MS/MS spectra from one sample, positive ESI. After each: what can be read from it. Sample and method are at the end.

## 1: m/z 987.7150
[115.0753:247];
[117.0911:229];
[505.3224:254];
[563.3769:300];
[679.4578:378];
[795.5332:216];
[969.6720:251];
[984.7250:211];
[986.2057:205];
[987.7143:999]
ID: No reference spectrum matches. Formula: undetermined. Small ions: 117.0911 C6H13O2+, 115.0753 C6H11O2+. RT 9.9 min.

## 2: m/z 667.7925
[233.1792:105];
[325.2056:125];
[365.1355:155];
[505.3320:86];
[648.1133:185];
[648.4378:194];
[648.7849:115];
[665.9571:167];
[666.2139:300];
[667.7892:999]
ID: Likely inorganic or metal-containing ion. This scan alone may not settle the call. (p = 0.74). RT 9.9 min.

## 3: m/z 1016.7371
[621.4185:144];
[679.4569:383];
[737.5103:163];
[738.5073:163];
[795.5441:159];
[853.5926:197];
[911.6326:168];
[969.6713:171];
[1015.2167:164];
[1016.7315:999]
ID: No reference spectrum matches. Formula: undetermined. RT 10.3 min.

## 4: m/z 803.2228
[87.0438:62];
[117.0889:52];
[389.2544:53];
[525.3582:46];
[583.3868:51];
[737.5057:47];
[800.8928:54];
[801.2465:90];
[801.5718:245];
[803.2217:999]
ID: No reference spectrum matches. Formula: undetermined. Small ions: 87.0438 C4H7O2+. RT 10.3 min.

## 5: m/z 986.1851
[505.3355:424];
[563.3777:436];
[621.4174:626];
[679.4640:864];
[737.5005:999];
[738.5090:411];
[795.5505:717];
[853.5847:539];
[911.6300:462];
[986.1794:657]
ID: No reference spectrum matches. Formula: undetermined. RT 10.1 min.

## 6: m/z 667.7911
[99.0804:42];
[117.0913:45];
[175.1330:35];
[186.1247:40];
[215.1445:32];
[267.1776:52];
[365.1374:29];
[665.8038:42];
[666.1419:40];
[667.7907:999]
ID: Likely inorganic or metal-containing ion. This scan alone may not settle the call. (p = 0.78). RT 9.9 min.

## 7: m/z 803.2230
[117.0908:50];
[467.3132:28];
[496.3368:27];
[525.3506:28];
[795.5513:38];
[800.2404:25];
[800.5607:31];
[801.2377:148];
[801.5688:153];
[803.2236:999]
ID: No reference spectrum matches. Formula: undetermined. Small ions: 117.0908 C6H13O2+. RT 10.4 min.

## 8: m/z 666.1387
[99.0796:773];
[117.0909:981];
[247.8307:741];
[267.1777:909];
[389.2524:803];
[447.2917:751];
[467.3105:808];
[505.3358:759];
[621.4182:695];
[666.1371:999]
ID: Likely inorganic or metal-containing ion. This scan alone may not settle the call. (p = 0.70). RT 10.0 min.

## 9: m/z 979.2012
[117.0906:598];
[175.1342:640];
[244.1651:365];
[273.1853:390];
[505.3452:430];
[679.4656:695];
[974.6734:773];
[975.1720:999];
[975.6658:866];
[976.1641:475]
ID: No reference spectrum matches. Formula: undetermined. Small ions: 117.0906 C6H13O2+. RT 10.0 min.

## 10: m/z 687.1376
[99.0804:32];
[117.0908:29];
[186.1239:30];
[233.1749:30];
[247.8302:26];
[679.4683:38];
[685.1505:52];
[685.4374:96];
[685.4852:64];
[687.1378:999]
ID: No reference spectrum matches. Formula: undetermined. Small ions: 117.0908 C6H13O2+, 99.0804 C6H11O+. RT 10.2 min.

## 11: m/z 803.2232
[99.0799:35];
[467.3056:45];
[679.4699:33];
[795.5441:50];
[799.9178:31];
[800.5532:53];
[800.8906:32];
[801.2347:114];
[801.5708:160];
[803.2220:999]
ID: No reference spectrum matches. Formula: undetermined. Small ions: 99.0799 C6H11O+. RT 10.4 min.

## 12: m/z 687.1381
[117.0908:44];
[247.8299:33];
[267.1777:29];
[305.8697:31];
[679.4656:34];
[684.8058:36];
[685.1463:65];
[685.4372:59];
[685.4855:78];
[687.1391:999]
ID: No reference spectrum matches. Formula: undetermined. Small ions: 117.0908 C6H13O2+. RT 10.2 min.

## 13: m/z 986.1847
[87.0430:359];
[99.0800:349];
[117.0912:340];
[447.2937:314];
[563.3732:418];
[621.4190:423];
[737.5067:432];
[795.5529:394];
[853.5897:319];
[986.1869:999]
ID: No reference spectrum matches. Formula: undetermined. Small ions: 117.0912 C6H13O2+, 99.0800 C6H11O+. RT 10.0 min.

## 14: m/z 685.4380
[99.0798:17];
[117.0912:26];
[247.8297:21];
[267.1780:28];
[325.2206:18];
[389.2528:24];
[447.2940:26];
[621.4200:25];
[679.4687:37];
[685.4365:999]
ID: Tentative composition C42H63NaO4P+. This ion alone may not settle the call. RT 10.3 min.

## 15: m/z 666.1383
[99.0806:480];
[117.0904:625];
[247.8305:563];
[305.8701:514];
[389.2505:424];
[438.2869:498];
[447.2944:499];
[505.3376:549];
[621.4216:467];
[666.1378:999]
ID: Likely inorganic or metal-containing ion. This scan alone may not settle the call. (p = 0.56). RT 10.0 min.

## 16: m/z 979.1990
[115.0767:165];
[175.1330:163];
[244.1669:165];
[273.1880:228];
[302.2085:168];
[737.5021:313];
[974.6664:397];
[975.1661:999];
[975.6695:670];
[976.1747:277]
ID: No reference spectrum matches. Formula: undetermined. RT 10.0 min.

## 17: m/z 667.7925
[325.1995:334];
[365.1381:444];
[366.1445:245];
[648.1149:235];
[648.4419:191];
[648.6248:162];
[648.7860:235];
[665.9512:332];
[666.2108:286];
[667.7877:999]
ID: Likely inorganic or metal-containing ion. This scan alone may not settle the call. (p = 0.75). RT 9.8 min.

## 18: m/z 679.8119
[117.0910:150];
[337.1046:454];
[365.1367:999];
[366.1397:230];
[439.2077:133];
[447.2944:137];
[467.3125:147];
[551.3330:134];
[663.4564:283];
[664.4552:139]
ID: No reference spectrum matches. Formula: undetermined. Small ions: 117.0910 C6H13O2+. RT 10.2 min.

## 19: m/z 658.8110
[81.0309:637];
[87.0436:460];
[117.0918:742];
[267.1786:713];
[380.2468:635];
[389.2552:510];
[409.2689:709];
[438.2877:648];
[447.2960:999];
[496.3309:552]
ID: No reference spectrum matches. Formula: undetermined. Small ions: 87.0436 C4H7O2+. RT 10.0 min.

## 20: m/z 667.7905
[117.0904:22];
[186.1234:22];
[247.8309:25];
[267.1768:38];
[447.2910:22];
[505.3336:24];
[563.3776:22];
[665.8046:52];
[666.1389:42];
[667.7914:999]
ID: Likely inorganic or metal-containing ion. This scan alone may not settle the call. (p = 0.78). RT 10.0 min.

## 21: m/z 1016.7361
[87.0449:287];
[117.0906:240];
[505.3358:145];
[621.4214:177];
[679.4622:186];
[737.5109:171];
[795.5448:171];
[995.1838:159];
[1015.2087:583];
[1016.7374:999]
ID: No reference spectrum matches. Formula: undetermined. Small ions: 117.0906 C6H13O2+. RT 10.2 min.

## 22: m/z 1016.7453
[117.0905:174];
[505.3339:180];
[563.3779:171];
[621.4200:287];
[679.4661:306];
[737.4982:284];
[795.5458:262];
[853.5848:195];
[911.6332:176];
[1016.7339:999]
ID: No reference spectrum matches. Formula: undetermined. Small ions: 117.0905 C6H13O2+. RT 10.4 min.

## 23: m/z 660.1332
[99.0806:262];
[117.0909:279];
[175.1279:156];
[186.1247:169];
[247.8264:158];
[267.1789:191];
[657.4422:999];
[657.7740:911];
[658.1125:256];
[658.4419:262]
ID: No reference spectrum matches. Formula: undetermined. Small ions: 117.0909 C6H13O2+, 99.0806 C6H11O+. RT 9.9 min.

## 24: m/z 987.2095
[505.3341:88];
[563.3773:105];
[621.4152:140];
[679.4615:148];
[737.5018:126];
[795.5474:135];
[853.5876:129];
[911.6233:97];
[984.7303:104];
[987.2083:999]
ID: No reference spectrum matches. Formula: undetermined. RT 10.1 min.

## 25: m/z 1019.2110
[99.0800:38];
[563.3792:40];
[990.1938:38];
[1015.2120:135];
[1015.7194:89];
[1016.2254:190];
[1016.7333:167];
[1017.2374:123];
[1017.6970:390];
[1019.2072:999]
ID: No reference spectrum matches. Formula: undetermined. Small ions: 99.0800 C6H11O+. RT 10.2 min.

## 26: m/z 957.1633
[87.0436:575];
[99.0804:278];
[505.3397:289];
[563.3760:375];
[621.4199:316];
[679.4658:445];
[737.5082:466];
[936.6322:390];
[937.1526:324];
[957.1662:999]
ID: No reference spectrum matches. Formula: undetermined. Small ions: 99.0804 C6H11O+, 87.0436 C4H7O2+. RT 9.9 min.

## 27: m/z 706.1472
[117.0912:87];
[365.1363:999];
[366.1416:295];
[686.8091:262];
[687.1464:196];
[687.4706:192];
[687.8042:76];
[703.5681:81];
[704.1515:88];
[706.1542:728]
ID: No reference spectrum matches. Formula candidates: C27H31F2N3O15P+ (48% of fragment height). If right, neutral C27H30F2N3O15P, [M+H]+. Small ions: 117.0912 C6H13O2+. RT 10.4 min.

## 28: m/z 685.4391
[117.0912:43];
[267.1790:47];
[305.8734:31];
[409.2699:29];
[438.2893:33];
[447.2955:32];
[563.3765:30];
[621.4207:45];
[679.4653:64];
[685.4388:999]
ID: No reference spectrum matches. Formula: undetermined. Neutral losses: CH2O2 + H2O to 621.4207. Small ions: 117.0912 C6H13O2+. RT 10.3 min.

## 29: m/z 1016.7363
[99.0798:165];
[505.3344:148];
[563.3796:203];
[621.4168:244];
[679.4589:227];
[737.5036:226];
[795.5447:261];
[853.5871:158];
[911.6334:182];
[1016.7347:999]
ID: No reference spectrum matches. Formula: undetermined. Small ions: 99.0798 C6H11O+. RT 10.3 min.

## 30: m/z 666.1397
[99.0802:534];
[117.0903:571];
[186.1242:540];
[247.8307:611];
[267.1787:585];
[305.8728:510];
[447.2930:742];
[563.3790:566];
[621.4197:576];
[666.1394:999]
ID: Likely inorganic or metal-containing ion. This scan alone may not settle the call. (p = 0.74). RT 10.0 min.

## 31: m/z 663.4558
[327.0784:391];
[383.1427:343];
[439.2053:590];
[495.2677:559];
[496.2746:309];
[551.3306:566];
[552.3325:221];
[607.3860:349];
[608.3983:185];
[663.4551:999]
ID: Tentative composition C42H64O4P+. This scan alone may not settle the call. RT 10.3 min.

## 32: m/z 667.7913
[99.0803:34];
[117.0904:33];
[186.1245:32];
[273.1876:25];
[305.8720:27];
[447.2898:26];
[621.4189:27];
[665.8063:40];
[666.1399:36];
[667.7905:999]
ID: Likely inorganic or metal-containing ion. This scan alone may not settle the call. (p = 0.78). RT 10.0 min.

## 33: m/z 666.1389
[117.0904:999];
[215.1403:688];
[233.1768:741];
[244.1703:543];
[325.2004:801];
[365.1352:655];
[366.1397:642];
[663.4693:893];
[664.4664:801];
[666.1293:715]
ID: Likely inorganic or metal-containing ion. This scan alone may not settle the call. (p = 0.69). RT 9.9 min.

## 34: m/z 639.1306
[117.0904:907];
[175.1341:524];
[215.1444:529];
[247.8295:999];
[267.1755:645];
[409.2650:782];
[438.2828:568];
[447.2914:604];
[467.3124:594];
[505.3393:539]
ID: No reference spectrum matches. Formula: undetermined. Small ions: 117.0904 C6H13O2+. RT 9.8 min.

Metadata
Species: Homo sapiens
MS platform: maXis
Preparation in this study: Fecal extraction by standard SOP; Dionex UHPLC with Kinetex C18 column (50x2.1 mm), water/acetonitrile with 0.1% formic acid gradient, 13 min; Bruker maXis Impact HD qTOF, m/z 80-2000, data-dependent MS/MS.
Material: feces
Project: Danone fermentation study
